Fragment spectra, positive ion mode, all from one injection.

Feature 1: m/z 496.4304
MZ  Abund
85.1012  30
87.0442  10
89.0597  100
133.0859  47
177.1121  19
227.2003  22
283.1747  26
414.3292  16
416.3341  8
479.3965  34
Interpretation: Small ions: 133.0859 C6H13O3+, 89.0597 C4H9O2+, 87.0442 C4H7O2+, 85.1012 C6H13+. Commonly read as 133.0859 (polyethylene glycol unit), 89.0597 (polyethylene glycol unit), though other structures fit. RT 411 s.

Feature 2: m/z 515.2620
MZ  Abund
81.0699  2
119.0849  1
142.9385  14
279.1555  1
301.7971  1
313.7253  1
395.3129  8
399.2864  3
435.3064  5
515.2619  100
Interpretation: Neutral losses: SO3 to 435.3064. Small ions: 81.0699 C6H9+. RT 412 s.

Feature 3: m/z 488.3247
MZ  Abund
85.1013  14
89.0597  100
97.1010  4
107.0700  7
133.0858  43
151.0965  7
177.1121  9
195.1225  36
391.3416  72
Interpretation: [M+NH4]+ of C22H46O8S; probably CCCCCCCCCCCCCCOCCOCCOCCOCCOS(=O)(=O)O or a near isomer. RT 412 s.
Possible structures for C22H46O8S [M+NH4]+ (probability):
CCCCCCCCCCCCCCOCCOCCOCCOCCOS(=O)(=O)O 0.74
not listed 0.26
Peak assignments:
85.1013 = C6H13+
89.0597 = C4H9O2+
97.1010 = C7H13+
107.0700 = C4H11O3+
133.0858 = C6H13O3+
151.0965 = C6H15O4+
177.1121 = C8H17O4+
195.1225 = C8H19O5+
391.3416 = C22H47O5+ (loss of H3NO3S)

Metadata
Species named by the depositors: Homo sapiens
MS platform: Q Exactive
Extract: ethanol
Setting: house
Material: surface swab
Study: Homechem LCMS data
